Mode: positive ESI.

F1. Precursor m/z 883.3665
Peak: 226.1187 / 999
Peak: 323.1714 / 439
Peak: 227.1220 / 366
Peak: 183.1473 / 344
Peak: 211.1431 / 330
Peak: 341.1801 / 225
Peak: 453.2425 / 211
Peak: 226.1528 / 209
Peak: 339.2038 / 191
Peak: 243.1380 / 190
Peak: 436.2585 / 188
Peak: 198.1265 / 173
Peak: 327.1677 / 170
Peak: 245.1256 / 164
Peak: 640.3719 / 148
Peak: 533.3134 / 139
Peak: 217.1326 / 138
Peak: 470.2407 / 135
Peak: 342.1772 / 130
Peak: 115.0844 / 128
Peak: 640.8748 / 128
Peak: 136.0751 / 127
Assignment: Formula: undetermined. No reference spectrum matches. Observed at 5.1 min.

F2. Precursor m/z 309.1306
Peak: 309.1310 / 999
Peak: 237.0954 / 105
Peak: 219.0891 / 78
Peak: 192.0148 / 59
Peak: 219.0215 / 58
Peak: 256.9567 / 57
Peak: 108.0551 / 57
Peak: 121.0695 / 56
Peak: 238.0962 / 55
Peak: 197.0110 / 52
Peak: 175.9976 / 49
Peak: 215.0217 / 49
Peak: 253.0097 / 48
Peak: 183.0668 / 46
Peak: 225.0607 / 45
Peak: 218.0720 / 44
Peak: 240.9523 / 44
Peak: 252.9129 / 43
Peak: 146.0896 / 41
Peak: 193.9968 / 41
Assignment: Ion formula probably C14H22NaO6+. This ion alone may not settle the call. Observed at 5.1 min.

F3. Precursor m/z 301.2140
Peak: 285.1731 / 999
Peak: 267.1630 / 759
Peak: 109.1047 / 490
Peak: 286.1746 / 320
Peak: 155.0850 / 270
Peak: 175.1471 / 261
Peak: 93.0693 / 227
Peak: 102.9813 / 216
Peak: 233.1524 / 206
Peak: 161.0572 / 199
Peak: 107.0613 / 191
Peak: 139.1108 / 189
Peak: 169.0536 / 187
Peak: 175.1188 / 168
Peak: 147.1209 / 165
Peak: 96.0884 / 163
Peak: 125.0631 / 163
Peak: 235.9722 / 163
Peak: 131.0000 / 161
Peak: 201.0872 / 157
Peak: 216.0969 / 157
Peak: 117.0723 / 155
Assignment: Ion formula probably C18H30NaO2+. This scan alone may not settle the call. Some main peaks are unassigned, so the spectrum may be mixed. Observed at 7.7 min.

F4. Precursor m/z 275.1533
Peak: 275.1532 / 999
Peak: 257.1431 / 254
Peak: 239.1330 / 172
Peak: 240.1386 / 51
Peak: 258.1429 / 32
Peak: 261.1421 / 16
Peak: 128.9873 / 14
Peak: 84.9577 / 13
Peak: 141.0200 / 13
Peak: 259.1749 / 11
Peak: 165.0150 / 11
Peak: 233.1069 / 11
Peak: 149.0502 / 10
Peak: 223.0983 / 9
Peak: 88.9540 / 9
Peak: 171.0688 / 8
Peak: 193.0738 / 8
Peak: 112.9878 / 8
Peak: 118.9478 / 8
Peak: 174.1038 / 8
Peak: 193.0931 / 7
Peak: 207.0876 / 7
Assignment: Precursor loses H2O to 257.1431, 2 H2O to 239.1330. Formula: undetermined. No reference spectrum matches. Observed at 6.9 min.

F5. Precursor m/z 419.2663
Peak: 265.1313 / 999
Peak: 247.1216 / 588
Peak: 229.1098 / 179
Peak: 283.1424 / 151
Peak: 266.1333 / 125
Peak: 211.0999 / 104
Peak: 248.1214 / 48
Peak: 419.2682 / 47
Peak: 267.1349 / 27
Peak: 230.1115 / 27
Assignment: Formula candidates: C20H40N2O5P+, score 0.14. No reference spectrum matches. Observed at 6.1 min.

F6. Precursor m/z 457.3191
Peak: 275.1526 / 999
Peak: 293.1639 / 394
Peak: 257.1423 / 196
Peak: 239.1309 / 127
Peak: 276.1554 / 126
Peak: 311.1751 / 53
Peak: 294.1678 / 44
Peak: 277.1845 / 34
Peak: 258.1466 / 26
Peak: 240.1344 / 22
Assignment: Formula candidates: C24H46N2O4P+, score 0.42. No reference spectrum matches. Observed at 7.0 min.

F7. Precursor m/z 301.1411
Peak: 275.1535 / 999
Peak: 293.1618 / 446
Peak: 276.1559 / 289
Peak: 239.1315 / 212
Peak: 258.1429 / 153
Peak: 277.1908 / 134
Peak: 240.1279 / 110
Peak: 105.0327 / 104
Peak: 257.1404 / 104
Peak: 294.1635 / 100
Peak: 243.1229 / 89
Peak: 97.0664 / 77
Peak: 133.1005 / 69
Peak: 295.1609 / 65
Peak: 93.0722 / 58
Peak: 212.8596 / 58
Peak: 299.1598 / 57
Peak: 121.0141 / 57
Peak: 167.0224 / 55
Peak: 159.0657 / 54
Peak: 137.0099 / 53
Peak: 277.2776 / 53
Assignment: Ion formula C16H22NaO4+; adduct and structure open. This ion alone may not settle the call. Some main peaks are unassigned, so the spectrum may be mixed. Observed at 6.9 min.

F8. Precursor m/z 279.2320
Peak: 95.0855 / 999 <C7H11+>
Peak: 109.1009 / 467 <C8H13+>
Peak: 107.0835 / 390
Peak: 91.0549 / 374 <C7H7+>
Peak: 131.0850 / 221 <C10H11+>
Peak: 81.0702 / 181 <C6H9+>
Peak: 93.0672 / 179
Peak: 123.1156 / 163
Peak: 149.1357 / 140
Peak: 79.0545 / 126 <C6H7+>
Peak: 95.1322 / 123
Peak: 147.1150 / 120
Peak: 121.0996 / 115
Peak: 133.1008 / 115 <C10H13+>
Peak: 110.1054 / 105
Peak: 177.1214 / 95
Peak: 105.0667 / 93
Peak: 175.1457 / 84
Peak: 135.1114 / 80
Peak: 187.1462 / 78
Peak: 137.1287 / 76
Peak: 108.0881 / 75
Assignment: Ion formula C18H31O2+; adduct and structure open. This scan alone may not settle the call. Observed at 7.7 min.

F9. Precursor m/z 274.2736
Peak: 274.2737 / 999 <C16H36NO2+ precursor>
Peak: 256.2636 / 212 <C16H34NO+>
Peak: 257.2661 / 76
Peak: 102.0884 / 45
Peak: 106.0854 / 43 <C4H12NO2+>
Peak: 230.2496 / 28
Peak: 180.9765 / 23
Peak: 237.1007 / 18
Peak: 212.2375 / 17 <C14H30N+>
Peak: 90.0851 / 17
Peak: 88.0764 / 17 <C4H10NO+>
Peak: 161.0538 / 14
Peak: 187.0128 / 14
Peak: 154.0143 / 14
Peak: 184.9471 / 14
Peak: 206.0061 / 13
Peak: 191.1099 / 13
Peak: 204.9950 / 13
Peak: 106.1085 / 12
Peak: 108.0880 / 12
Peak: 180.0203 / 12
Peak: 195.0361 / 12
Assignment: Ion formula C16H36NO2+; adduct and structure open. Observed at 5.3 min.
Ranked candidates: Palmitic acid, CCCCCCCCCCCCCCCC(=O)O as [M+NH4]+: 0.23; Lauryldiethanolamine, CCCCCCCCCCCCN(CCO)CCO as [M+H]+: 0.05; none of these: 0.72

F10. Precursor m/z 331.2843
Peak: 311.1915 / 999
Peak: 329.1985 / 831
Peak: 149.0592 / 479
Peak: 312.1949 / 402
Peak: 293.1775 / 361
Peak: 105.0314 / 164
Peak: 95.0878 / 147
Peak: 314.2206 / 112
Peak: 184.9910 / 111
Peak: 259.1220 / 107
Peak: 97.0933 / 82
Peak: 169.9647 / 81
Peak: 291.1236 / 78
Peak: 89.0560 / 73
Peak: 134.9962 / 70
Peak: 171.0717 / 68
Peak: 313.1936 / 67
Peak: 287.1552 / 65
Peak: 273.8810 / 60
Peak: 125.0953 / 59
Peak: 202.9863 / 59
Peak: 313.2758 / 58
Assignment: Ion formula C19H39O4+; adduct and structure open. This scan alone may not settle the call. Some main peaks are unassigned, so the spectrum may be mixed. Observed at 7.9 min.

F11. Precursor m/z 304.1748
Peak: 113.0605 / 999 <C6H9O2+>
Peak: 237.1009 / 256
Peak: 219.0905 / 95
Peak: 229.0897 / 91
Peak: 247.0788 / 87
Peak: 243.0368 / 78
Peak: 224.9779 / 75
Peak: 107.0528 / 69
Peak: 169.0069 / 69
Peak: 269.9286 / 67
Peak: 177.0037 / 63
Peak: 244.9201 / 63
Peak: 220.8906 / 62
Peak: 164.9847 / 60
Peak: 161.0991 / 58
Peak: 212.9577 / 58
Peak: 214.9284 / 58
Peak: 211.0681 / 56
Peak: 269.8660 / 52
Peak: 272.9041 / 52
Peak: 285.0573 / 52
Peak: 189.0396 / 51 <C7H9O6+>
Assignment: [M+NH4]+ of C14H22O6; best candidate, uncertain: C=C(C)C(=O)OCCOCCOCCOC(=O)C(=C)C. This scan alone may not settle the call. Observed at 5.2 min.
Ranked candidates for C14H22O6 [M+NH4]+: C=C(C)C(=O)OCCOCCOCCOC(=O)C(=C)C: 0.50; none of these: 0.50

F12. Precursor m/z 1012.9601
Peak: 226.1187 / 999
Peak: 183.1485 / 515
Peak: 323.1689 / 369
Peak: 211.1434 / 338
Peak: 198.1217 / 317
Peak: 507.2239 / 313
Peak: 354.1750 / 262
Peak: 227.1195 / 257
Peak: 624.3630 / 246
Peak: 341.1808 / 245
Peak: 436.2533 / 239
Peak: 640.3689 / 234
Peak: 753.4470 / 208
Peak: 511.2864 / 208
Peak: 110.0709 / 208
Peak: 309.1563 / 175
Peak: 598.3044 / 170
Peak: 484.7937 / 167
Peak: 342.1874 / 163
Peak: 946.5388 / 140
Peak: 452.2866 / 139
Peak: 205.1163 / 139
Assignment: By mass alone: 110.0709 C5H8N3+. Formula: undetermined. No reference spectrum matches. Observed at 5.1 min.

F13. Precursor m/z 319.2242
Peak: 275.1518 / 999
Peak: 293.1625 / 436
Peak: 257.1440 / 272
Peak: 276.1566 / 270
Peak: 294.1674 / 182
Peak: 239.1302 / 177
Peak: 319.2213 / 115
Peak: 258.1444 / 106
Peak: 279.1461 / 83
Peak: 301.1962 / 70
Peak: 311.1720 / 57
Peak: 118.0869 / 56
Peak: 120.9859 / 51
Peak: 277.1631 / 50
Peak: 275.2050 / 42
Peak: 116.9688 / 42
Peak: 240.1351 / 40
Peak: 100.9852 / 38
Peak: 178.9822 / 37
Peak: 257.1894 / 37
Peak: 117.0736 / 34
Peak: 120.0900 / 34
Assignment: Ion formula C18H32NaO3+; adduct and structure open. This ion alone may not settle the call. Some main peaks are unassigned, so the spectrum may be mixed. Observed at 7.0 min.

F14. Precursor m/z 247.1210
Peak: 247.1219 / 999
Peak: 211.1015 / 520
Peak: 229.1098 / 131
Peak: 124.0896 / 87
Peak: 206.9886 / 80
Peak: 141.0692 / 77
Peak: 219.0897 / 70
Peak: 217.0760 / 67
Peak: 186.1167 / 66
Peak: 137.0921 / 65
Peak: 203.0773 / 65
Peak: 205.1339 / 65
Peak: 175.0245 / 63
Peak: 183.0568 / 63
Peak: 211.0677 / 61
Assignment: Precursor loses H2O to 229.1098, C2H4 to 219.0897. By mass alone: 141.0692 C11H9+. Formula: undetermined. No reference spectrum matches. Observed at 6.1 min.

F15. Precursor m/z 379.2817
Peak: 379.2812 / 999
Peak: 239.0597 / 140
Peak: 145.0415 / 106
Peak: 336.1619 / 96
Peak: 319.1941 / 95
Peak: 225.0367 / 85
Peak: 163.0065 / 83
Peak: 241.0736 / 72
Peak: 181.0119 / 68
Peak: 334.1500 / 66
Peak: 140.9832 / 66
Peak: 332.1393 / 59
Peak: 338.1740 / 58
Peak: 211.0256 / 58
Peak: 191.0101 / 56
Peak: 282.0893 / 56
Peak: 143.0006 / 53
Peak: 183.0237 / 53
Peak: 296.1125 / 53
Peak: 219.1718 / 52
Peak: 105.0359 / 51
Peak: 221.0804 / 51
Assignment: Ion formula C21H40NaO4+; adduct and structure open. This ion alone may not settle the call. Observed at 8.1 min.

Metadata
Sample origin: Homo sapiens
Acquired on: maXis
Study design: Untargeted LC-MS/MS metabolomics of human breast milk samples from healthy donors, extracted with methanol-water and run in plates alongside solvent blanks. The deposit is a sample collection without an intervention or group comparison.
Material: breast milk
Extract: methanol-water (4:1)
Method: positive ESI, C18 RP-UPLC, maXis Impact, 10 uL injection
Clinical group: healthy
Keywords: breast milk, GNPS, SEED CMI
